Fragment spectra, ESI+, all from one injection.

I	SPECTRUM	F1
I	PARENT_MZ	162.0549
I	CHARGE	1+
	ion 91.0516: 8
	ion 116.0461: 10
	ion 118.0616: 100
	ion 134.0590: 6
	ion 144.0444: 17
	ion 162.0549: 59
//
Ion formula probably C9H8NO2+. This ion alone may not settle the call. tR 699 s.

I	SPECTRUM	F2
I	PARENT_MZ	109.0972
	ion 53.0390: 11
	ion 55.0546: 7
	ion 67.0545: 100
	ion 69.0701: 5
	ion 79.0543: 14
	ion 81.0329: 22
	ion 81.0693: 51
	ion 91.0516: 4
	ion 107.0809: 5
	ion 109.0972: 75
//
Small ions: 107.0809 C3H11N2O2+. tR 700 s.

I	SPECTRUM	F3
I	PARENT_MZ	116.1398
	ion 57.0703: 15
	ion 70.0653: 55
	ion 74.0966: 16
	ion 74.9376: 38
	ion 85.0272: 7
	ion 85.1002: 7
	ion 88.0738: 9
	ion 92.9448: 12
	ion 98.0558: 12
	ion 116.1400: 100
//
Not annotated. tR 701 s.

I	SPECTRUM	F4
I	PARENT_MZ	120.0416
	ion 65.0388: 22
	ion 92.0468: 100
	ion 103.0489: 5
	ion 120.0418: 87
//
Ion formula probably C5H7NNaO+. Estimated probability 0.55. tR 703 s.
Fragment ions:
120.0418 = precursor
92.0468 = C4H7NNa+ (CO lost)
65.0388 = C5H5+ (H2NNaO lost)

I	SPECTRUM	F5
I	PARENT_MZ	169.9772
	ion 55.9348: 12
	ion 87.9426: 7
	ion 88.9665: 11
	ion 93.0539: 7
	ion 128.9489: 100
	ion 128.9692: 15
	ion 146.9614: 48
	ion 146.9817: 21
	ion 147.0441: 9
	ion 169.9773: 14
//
Likely inorganic or metal-containing ion. Estimated probability 0.80. tR 705 s.

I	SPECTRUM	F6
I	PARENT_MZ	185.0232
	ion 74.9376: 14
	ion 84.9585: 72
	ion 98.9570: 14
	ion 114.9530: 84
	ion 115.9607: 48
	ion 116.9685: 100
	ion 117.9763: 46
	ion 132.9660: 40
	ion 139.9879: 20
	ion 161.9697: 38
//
Likely inorganic or metal-containing ion. Estimated probability 0.80. tR 706 s.

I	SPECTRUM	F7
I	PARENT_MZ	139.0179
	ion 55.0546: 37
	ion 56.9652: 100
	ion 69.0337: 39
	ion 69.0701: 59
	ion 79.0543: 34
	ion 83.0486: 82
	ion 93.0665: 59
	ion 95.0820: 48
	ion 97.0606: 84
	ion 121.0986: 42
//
No annotation. tR 707 s.

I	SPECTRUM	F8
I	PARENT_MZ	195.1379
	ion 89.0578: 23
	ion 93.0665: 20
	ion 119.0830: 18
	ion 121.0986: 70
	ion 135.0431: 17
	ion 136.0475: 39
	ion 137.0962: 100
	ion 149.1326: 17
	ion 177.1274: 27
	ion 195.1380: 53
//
The ion is C12H19O2+. A better scan would help confirm this. tR 713 s.

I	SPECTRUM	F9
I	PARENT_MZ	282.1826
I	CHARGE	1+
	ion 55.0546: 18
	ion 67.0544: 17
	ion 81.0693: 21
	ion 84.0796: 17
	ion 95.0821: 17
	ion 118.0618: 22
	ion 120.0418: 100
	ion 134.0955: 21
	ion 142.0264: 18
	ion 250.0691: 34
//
Small ions: 134.0955 C9H12N+, 81.0693 C6H9+. tR 713 s.

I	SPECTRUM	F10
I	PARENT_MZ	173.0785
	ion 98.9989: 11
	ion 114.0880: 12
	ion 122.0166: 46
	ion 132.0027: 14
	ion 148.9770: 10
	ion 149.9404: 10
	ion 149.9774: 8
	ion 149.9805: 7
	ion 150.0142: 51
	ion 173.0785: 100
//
Ion formula probably C6H14NaO4+. The call may need more than this one scan. Some main peaks are unassigned, so the spectrum may be mixed. tR 715 s.

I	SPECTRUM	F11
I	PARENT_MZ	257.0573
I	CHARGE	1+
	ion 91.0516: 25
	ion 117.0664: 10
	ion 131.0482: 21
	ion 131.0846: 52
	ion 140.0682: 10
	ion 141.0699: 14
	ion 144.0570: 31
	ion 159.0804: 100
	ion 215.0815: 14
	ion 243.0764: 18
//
Losses from the precursor: H3PO4 to 159.0804. Small ions: 131.0846 C10H11+. tR 718 s.

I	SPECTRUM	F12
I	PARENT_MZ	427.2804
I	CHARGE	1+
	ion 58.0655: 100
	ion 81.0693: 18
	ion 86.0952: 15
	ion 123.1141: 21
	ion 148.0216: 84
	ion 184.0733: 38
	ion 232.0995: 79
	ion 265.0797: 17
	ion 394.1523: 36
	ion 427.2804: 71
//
Small ions: 81.0693 C6H9+. tR 720 s.

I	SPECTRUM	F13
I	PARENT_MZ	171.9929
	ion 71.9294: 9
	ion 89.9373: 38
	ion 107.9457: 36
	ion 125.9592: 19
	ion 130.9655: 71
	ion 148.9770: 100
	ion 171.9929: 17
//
Likely inorganic or metal-containing ion. Estimated probability 0.80. tR 724 s.

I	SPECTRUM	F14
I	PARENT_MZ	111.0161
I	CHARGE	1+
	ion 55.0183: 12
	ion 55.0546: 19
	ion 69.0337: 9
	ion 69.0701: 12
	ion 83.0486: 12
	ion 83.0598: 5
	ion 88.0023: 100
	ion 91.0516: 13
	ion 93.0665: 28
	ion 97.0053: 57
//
Not annotated. tR 724 s.

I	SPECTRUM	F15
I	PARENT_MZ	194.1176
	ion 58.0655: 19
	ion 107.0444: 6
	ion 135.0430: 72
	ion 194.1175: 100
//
[M]+ of C11H16NO2; best candidate, uncertain: (4-carboxyphenyl)methyl-trimethylazanium, C[N+](C)(C)Cc1ccc(C(=O)O)cc1. Estimated probability 0.58. tR 726 s.
Fragment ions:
194.1175 = precursor
135.0430 = C8H7O2+ (C3H9N lost)
58.0655 = C3H8N+
Chance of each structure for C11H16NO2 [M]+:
(4-carboxyphenyl)methyl-trimethylazanium, C[N+](C)(C)Cc1ccc(C(=O)O)cc1 (0.58)
(3-carboxyphenyl)methyl-trimethylazanium, C[N+](C)(C)Cc1cccc(C(=O)O)c1 (0.06)
something else (0.36)

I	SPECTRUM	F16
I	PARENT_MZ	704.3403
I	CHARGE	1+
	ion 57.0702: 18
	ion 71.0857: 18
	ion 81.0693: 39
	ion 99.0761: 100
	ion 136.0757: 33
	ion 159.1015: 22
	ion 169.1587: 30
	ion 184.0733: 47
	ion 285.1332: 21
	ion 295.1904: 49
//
Small ions: 81.0693 C6H9+. tR 728 s.

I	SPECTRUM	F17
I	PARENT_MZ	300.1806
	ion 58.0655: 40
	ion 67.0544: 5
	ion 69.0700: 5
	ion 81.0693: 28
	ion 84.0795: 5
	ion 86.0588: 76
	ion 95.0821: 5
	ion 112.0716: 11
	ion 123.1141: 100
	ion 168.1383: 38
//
The ion is C15H26NO5+. A better scan would help confirm this. tR 729 s.

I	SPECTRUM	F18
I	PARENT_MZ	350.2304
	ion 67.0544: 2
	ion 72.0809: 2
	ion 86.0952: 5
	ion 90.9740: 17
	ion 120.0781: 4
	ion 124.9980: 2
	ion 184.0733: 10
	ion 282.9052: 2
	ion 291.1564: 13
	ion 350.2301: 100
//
No confident match or formula. tR 729 s.

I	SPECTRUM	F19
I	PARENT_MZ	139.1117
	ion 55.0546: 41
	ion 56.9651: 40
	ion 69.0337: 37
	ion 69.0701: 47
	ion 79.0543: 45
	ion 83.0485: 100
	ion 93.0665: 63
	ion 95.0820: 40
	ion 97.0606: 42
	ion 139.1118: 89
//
The ion is C9H15O+. A better scan would help confirm this. Estimated probability 0.98. tR 731 s.
Fragment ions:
139.1118 = precursor
83.0485 = C5H7O+ (C4H8 lost)
79.0543 = C6H7+ (C3H8O lost)
69.0701 = C5H9+ (C4H6O lost)
69.0337 = C4H5O+ (C5H10 lost)
55.0546 = C4H7+ (C5H8O lost)
Chance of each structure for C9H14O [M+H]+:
2,4-Nonadienal, CCCCC=CC=CC=O (0.41)
7-methylocta-2,4-dienal, CC(C)CC=CC=CC=O (0.03)
something else (0.56)

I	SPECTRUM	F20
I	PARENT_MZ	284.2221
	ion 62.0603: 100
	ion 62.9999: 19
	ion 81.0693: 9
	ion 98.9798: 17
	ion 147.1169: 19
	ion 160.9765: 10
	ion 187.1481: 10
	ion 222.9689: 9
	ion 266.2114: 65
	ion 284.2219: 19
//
The ion is C16H30NO3+. A better scan would help confirm this. tR 732 s.

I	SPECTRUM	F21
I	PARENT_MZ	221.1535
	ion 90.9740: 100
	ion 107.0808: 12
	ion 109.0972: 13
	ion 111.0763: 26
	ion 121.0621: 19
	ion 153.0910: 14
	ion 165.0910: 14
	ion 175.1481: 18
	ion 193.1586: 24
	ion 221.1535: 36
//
Ion formula probably C14H21O2+. The call may need more than this one scan. Some main peaks are unassigned, so the spectrum may be mixed. tR 734 s.

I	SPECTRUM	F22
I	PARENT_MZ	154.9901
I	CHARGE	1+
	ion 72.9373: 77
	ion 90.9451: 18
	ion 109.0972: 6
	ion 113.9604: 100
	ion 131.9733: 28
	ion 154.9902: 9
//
Likely inorganic or metal-containing ion. Estimated probability 0.80. tR 735 s.

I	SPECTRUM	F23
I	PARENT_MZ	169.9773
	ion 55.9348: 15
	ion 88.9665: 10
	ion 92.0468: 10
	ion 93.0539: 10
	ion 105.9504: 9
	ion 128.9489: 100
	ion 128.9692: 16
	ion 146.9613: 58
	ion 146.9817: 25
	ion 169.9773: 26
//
Likely inorganic or metal-containing ion. Estimated probability 0.80. tR 744 s.

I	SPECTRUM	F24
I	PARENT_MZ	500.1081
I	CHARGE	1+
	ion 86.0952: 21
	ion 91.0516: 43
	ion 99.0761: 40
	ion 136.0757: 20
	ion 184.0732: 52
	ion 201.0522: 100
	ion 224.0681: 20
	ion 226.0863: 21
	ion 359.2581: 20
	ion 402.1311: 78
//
The ion is C22H24NNaO9P+. This ion alone may not settle the call. tR 749 s.

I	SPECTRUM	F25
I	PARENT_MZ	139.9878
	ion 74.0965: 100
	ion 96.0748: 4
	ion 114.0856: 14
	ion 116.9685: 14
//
Likely inorganic or metal-containing ion. A better scan would help confirm this. Estimated probability 0.78. tR 749 s.

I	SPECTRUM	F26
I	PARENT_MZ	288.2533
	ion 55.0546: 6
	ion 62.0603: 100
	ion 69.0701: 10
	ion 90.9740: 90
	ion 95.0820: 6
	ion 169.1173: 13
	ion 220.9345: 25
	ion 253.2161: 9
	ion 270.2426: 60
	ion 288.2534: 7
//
Ion C16H34NO3+, likely [M+H]+ of C16H33NO3; structure open. tR 752 s.

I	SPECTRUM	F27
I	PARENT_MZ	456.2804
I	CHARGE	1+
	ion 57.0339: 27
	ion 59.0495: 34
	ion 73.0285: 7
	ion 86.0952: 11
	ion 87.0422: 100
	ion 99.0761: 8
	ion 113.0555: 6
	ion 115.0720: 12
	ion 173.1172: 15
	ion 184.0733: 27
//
Ion formula probably C20H42NO10+. The call may need more than this one scan. tR 753 s.

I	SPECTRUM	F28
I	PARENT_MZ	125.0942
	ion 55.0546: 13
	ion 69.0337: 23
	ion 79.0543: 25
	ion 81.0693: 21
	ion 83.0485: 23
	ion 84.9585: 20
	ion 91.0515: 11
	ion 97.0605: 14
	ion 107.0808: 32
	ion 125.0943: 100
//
Ion formula probably C6H14NaO+. The call may need more than this one scan. tR 755 s.

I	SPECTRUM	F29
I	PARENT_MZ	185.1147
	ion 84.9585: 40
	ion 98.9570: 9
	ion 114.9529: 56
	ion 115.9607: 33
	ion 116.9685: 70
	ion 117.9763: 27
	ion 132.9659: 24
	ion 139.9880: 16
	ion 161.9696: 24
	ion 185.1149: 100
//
Unassigned. tR 756 s.

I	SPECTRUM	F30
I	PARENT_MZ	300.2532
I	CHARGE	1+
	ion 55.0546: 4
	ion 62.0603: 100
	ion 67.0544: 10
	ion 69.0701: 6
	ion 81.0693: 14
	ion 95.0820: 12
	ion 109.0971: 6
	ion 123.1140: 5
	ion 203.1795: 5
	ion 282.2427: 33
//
Ion formula probably C17H34NO3+. This ion alone may not settle the call. Estimated probability 0.70. tR 759 s.
Fragment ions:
81.0693 = C6H9+
69.0701 = C5H9+
67.0544 = C5H7+
62.0603 = C2H8NO+
55.0546 = C4H7+

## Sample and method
Source: Caenorhabditis elegans
Instrument: Q Exactive HF
Run details: method: positive ion mode; material: worm body (endo-metabolome); genotype: cest-33 mutant
Data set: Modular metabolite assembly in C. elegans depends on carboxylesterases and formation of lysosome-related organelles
Tags: metabolomics, C. elegans, carboxylesterase, biosynthesis, Lysosome related organelles, Gut granules
Accession: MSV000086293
